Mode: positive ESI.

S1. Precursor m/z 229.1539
229.154 100 C11H21N2O3+ (precursor)
170.082 3
143.090 5
142.086 92 C7H12NO2+ (C4H9NO lost)
124.075 3
116.069 4
114.091 5 C6H12NO+ (C5H9NO2 lost)
114.055 10 C5H8NO2+ (C6H13NO lost)
96.081 6 C6H10N+ (C5H11NO3 lost)
70.065 18 C4H8N+ (C7H13NO3 lost)
Result: Tentatively Tmap, CC(C(=O)N1CCCC1C(=O)[O-])[N+](C)(C)C (C11H21N2O3, [M]+). (p = 0.67). tR 0.3 min.
Ranked candidates: Tmap, CC(C(=O)N1CCCC1C(=O)[O-])[N+](C)(C)C as [M]+, p=0.67; C[N+](C)(C)CCC(=O)N1CCCC1C(=O)O as [M]+ (in silico), p=0.03; not listed, p=0.30

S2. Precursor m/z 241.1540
241.155 100 C12H21N2O3+ (precursor)
197.097 5
196.096 14 C10H14NO3+ (C2H7N lost)
168.103 5 C9H14NO2+ (C3H7NO lost)
84.078 8
Result: Composition C12H21N2O3+; not identified further. A better scan would help confirm this. (p = 0.93). tR 0.4 min.

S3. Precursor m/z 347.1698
275.126 5 C16H19O4+ (H8O4 lost)
227.059 5
205.121 6 C13H17O2+ (C3H10O6 lost)
171.138 5 C10H19O2+ (C6H8O6 lost)
159.031 9
154.129 9
153.128 68 C10H17O+ (C6H10O7 lost)
142.020 7
141.018 54 C6H5O4+
136.120 6
135.117 100 C10H15+
131.035 6 C5H7O4+
107.085 68 C8H11+
101.021 6 C4H5O3+
95.086 15 C7H11+
95.012 12 C5H3O2+
94.074 7
93.070 19 C7H9+
Result: Likely formula C16H26O8 ([M+H]+, ion C16H27O8+). (p = 0.85). tR 3.5 min.

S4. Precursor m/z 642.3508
431.310 7 C27H43O4+
430.299 28
413.286 17
412.283 100 C26H38NO3+
338.249 13
337.255 43
332.213 6
319.239 34 C24H31+
295.205 7 C21H27O+
231.175 7 C16H23O+
227.179 8 C17H23+
227.140 13 C16H19O+
225.166 6
213.160 7
211.147 6 C16H19+
209.134 13 C16H17+
199.148 9 C15H19+
158.085 6
Result: Tentatively CC(CCC(=O)NCC(=O)O)C1CCC2C3C(O)CC4CC(OC5OC(C(=O)O)C(O)C(O)C5O)CCC4(C)C3CC(O)C12C or a related isomer (C32H51NO12, [M+H]+). (p = 0.52). tR 3.8 min.
Ranked candidates for C32H51NO12 [M+H]+: CC(CCC(=O)NCC(=O)O)C1CCC2C3C(O)CC4CC(OC5OC(C(=O)O)C(O)C(O)C5O)CCC4(C)C3CC(O)C12C, p=0.18; CC(CCC(=O)NCC(=O)O)C1CCC2C3CCC4CC(OC5OC(C(=O)O)C(O)C(O)C5O)CC(O)C4(C)C3CC(O)C12C, p=0.04; CC(CCC(=O)NCC(=O)O)C1CCC2C3C(O)CC4CC(O)CCC4(C)C3CC(OC3OC(C(=O)O)C(O)C(O)C3O)C12C (in silico), p=0.03; not listed, p=0.75

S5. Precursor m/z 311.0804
311.081 19 C12H15N4O4S+ (precursor)
245.103 10 C12H13N4O2+ (H2O2S lost)
230.081 5
218.021 8
173.058 11
157.080 9
156.077 100 C6H10N3O2+ (*Nc1cc(OC)nc(OC)n1)
156.011 38 C6H6NO2S+ (*S(=O)(=O)c1ccc(N)cc1)
155.069 5 C8H11O3+ (C4H4N4OS lost)
154.061 13 C6H8N3O2+ (*Nc1cc(OC)nc(OC)n1)
141.054 4
127.049 4
108.044 38 C6H6NO+
92.049 23 C6H6N+ (*c1ccc(N)cc1)
85.029 3
Result: [M+H]+ of C12H14N4O4S, probably Sulfadimethoxine, COc1cc(NS(=O)(=O)c2ccc(N)cc2)nc(OC)n1. Likely class: Benzene and substituted derivatives. (p = 0.79). tR 3.9 min.
Ranked candidates for C12H14N4O4S [M+H]+: Sulfadimethoxine, COc1cc(NS(=O)(=O)c2ccc(N)cc2)nc(OC)n1, p=0.79; sulphamoprine, COc1cc(OC)nc(NS(=O)(=O)c2ccc(N)cc2)n1, p=0.09; Sulfadoxine, COc1ncnc(NS(=O)(=O)c2ccc(N)cc2)c1OC, p=0.05; not listed, p=0.07

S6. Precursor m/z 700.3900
645.009 6
644.003 44
286.260 9
285.257 32 C21H33+
229.192 6 C17H25+
205.090 14
204.086 100 C8H14NO5+
203.183 8
187.078 5
186.076 30 C8H12NO4+
177.159 6
175.144 8
169.067 9
168.066 47 C8H10NO3+
149.134 5 C11H17+
144.066 20 C6H10NO3+
138.055 59 C7H8NO2+
126.054 18 C6H8NO2+
Result: Likely formula C35H57NO13 ([M+H]+, ion C35H58NO13+). Likely class: Steroids and steroid derivatives. (p = 0.89). tR 4.3 min.

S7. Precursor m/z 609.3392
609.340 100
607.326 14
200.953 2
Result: Ion formula probably C34H50NaO8+. A better scan would help confirm this. tR 7.5 min.

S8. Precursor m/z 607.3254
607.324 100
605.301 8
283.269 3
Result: Ion formula probably C34H48NaO8+. A better scan would help confirm this. tR 7.5 min.

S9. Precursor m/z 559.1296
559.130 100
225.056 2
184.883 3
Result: Reads as siloxane background ion. A better scan would help confirm this. (p = 0.93). tR 8.5 min.

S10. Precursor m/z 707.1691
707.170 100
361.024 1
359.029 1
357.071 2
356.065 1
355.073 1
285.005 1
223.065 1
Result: Reads as siloxane background ion. A better scan would help confirm this. (p = 0.92). tR 9.6 min.

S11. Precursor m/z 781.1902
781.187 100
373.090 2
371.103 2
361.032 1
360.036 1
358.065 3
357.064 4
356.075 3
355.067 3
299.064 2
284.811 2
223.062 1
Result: Reads as siloxane background ion. (p = 0.95). tR 10.0 min.

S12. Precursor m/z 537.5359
537.539 3 C34H69N2O2+ (precursor)
453.784 9
426.795 5
408.787 9
381.796 8
363.792 13
336.801 9
318.789 6
300.306 7
299.304 25 C18H39N2O+
284.293 4 C18H38NO+
283.282 19
282.279 100 C18H36NO+
281.295 16 C18H37N2+
115.963 3
Result: Tentatively N-[2-(hexadecanoylamino)ethyl]hexadecanamide, CCCCCCCCCCCCCCCC(=O)NCCNC(=O)CCCCCCCCCCCCCCC or a related isomer (C34H68N2O2, [M+H]+). A better scan would help confirm this. (p = 0.56). tR 11.4 min.
Ranked candidates for C34H68N2O2 [M+H]+: N-[2-(hexadecanoylamino)ethyl]hexadecanamide, CCCCCCCCCCCCCCCC(=O)NCCNC(=O)CCCCCCCCCCCCCCC, p=0.56; not listed, p=0.44

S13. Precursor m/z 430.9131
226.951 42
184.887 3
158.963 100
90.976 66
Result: Reads as inorganic or metal-containing ion. (p = 0.80). tR 12.1 min.

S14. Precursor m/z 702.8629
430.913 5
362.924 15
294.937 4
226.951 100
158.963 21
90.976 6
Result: Reads as salt cluster ion (C7H14O21P2Na9+). (p = 0.82). tR 12.1 min.

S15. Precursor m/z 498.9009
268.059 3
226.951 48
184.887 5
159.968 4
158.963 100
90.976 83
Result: Reads as salt cluster ion (C7H3O10F6Na6+). (p = 0.96). tR 12.1 min.

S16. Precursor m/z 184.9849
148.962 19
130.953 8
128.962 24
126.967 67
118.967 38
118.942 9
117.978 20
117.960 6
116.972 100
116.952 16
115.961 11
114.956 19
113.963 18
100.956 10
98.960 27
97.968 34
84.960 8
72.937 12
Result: Reads as inorganic or metal-containing ion. (p = 0.80). tR 12.2 min.

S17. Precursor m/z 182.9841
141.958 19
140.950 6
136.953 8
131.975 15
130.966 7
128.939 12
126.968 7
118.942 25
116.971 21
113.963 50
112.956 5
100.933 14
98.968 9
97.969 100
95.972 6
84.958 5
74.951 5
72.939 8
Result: Reads as inorganic or metal-containing ion. (p = 0.80). tR 12.3 min.

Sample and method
Sample origin: Homo sapiens
Acquired on: maXis
Clinical group: pregnant
Method: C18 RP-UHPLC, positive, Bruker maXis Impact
Treatment: after probiotic supplement
Material: urine
Data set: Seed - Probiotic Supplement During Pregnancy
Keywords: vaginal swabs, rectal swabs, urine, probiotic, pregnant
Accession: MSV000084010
